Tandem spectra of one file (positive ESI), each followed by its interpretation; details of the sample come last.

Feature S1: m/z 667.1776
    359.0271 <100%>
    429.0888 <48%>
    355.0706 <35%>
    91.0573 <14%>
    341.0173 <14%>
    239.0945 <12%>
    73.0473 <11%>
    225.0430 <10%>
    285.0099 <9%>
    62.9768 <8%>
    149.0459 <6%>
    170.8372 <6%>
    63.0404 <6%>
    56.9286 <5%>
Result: Reads as siloxane background ion. Eluted at 5.4 min. CE 22.5.

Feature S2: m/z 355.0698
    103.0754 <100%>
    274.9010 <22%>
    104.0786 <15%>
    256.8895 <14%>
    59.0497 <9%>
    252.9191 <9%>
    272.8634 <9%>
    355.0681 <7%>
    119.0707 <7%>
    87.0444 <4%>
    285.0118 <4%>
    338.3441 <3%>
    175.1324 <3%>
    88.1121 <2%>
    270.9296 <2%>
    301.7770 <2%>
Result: Small ions: 119.0707 C5H11O3+, 59.0497 C3H7O+. No formula scored well. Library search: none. The spectrum may be mixed. Eluted at 5.4 min. CE 22.5.

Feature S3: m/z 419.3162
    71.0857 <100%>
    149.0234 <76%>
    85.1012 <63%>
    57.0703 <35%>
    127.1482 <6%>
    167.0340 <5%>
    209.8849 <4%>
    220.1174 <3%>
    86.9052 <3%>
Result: Tentative formulas, best first: C26H43O4+ 0.88. Top candidate: [M+H]+ of C26H42O4. Assuming C26H43O4+: fragments: 167.0340 C8H7O4+, 149.0234 C8H5O3+, 127.1482 C9H19+, 85.1012 C6H13+, 71.0857 C5H11+, 57.0703 C4H9+. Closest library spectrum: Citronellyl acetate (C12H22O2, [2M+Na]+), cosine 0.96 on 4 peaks; too weak to name it. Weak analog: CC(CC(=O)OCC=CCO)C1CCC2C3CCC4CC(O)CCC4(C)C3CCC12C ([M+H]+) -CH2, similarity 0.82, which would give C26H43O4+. Eluted at 5.5 min. CE 22.5.

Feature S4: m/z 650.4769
    184.0733 <100%> [C5H15NO4P+]
    91.2341 <6%>
    650.4796 <3%> [precursor]
    88.1122 <3%>
    119.2222 <2%>
Result: Likely the lipid PC 26:0 (C34H68NO8P, [M+H]+). Eluted at 5.6 min. CE 22.5.

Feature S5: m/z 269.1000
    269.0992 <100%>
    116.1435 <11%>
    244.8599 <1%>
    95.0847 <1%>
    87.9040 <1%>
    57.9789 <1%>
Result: Small ions: 95.0847 C7H11+. No formula scored well. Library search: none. Eluted at 5.7 min. CE 22.5.

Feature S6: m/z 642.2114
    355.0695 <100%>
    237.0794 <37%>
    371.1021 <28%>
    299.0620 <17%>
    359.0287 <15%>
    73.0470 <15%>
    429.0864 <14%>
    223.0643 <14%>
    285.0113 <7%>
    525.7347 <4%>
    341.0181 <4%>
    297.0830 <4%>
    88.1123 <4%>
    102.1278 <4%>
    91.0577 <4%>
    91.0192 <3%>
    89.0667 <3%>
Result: Reads as siloxane background ion. Eluted at 5.8 min. CE 22.5.

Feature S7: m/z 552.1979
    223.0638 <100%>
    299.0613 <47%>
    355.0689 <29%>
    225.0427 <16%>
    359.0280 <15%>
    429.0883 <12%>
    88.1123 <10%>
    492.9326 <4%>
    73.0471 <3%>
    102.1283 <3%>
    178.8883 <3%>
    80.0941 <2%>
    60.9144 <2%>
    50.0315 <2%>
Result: Reads as siloxane background ion. Eluted at 5.9 min. CE 22.5.

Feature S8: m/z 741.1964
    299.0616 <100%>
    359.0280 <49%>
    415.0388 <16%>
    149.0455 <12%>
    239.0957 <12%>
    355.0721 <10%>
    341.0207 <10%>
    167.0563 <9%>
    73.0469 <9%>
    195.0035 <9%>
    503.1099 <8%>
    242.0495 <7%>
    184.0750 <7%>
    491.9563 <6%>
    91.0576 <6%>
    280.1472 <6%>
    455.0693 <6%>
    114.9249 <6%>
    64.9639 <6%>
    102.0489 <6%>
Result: Reads as siloxane background ion. Eluted at 6.3 min. CE 22.5.

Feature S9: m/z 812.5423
    313.2742 <100%> [C19H37O3+]
    385.2734 <59%>
    518.7887 <25%>
    420.8150 <9%>
    567.6991 <5%>
    300.9732 <5%> [C10H6O9P+]
    387.9206 <5%>
    269.2915 <5%>
    658.5588 <4%> [C38H76NO7+ loss of C6H3O3P]
    184.0748 <4%> [C12H10NO+]
    88.1121 <4%>
    71.9979 <4%>
    148.0716 <4%>
    190.1171 <4%>
    87.9814 <4%>
Result: Ion formula probably C44H79NO10P+. Eluted at 6.3 min. CE 22.5.

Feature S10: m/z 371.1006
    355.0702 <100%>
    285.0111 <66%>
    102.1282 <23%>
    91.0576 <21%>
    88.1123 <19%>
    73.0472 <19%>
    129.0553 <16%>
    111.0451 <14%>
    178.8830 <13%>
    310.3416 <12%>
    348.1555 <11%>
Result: Reads as siloxane background ion. Eluted at 6.3 min. CE 22.5.

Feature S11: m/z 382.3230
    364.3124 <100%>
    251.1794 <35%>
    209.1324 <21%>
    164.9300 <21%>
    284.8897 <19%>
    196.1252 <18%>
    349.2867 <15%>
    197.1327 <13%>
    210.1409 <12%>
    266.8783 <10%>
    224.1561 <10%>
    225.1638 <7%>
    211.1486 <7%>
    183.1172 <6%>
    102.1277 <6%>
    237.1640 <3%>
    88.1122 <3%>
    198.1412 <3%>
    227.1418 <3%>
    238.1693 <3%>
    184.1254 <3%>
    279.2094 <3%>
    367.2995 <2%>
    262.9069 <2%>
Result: Mass differences fit H2O to 364.3124. Small ions: 102.1277 C6H16N+. No formula scored well. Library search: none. Eluted at 6.3 min. CE 22.5.

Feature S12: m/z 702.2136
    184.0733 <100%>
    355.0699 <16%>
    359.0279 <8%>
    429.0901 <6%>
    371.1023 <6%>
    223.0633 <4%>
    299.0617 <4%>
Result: Reads as siloxane background ion. The spectrum may be mixed. Eluted at 6.3 min. CE 22.5.

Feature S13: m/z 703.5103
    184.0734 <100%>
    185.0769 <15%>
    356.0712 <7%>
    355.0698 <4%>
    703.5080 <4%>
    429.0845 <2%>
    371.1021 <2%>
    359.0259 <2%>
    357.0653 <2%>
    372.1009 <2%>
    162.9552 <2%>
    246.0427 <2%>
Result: Likely the lipid PC 30:2 (C38H72NO8P, [M+H]+). What was isolated is the M+1 isotope of that ion. Eluted at 6.3 min. CE 22.5.

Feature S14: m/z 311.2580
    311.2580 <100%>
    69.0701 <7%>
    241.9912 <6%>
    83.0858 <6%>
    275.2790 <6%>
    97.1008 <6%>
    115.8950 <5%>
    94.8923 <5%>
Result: Ion formula probably C19H35O3+. Eluted at 6.6 min. CE 22.5.

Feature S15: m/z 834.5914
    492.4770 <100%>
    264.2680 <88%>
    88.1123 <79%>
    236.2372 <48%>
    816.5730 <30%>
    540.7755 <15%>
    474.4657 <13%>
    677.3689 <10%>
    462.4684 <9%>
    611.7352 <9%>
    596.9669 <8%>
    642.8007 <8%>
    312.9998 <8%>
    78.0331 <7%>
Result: Small ions: 88.1123 C5H14N+, 78.0331 C5H4N+. No formula scored well. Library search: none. Eluted at 6.6 min. CE 22.5.

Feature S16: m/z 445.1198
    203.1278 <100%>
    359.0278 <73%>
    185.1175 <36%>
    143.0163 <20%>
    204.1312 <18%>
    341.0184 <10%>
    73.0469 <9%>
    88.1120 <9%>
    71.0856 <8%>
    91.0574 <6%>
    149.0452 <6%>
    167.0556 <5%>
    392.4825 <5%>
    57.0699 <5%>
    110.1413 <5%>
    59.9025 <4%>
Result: Small ions: 88.1120 C5H14N+, 71.0856 C5H11+. No formula scored well. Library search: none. Eluted at 6.7 min. CE 22.5.

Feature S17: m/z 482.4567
    236.2371 <100%> [C16H30N+]
    264.2686 <20%> [C18H34N+]
    464.4471 <18%> [C30H58NO2+ loss of H2O]
    283.1754 <13%>
    254.2476 <12%> [C16H32NO+]
    224.2379 <10%> [C15H30N+]
    89.0596 <5%>
    236.2601 <4%>
    133.0860 <3%>
    88.1120 <3%>
    306.6808 <2%>
    102.0128 <2%>
Result: Tentatively the lipid Cer 30:1;O2 (C30H59NO3, [M+H]+). Eluted at 6.7 min. CE 22.5.

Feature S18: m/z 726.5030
    146.9818 <100%> [C2H5NaO4P+]
    726.5043 <80%> [precursor]
    543.4396 <79%>
    667.4316 <76%> [C35H65NaO8P+ loss of C3H9N]
    86.0964 <31%> [C5H12N+]
    521.4568 <30%>
    184.0735 <19%>
    88.1120 <3%>
Result: C38H74NNaO8P+; most likely C38H74NO8P as [M+Na]+. No structure assigned. Class: Glycerophospholipids. Eluted at 6.7 min. CE 22.5.

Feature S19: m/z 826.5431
    549.4880 <100%> [C35H65O4+]
    184.0727 <24%> [C5H15NO4P+]
    728.5083 <8%> [C36H75NO11P+ loss of C5H6O2]
    643.4662 <8%>
    767.4638 <4%>
    545.0103 <2%>
Result: Ion formula probably C41H81NO13P+. Class: Glycerophospholipids. Eluted at 6.8 min. CE 22.5.

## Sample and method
Species: Homo sapiens
MS platform: Thermo Q Exactive Orbitrap
Time: 24 h
Treatment: untreated control
Method: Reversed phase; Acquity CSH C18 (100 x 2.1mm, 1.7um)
Strain: HepG2
Material: HepG2 cells
Dataset: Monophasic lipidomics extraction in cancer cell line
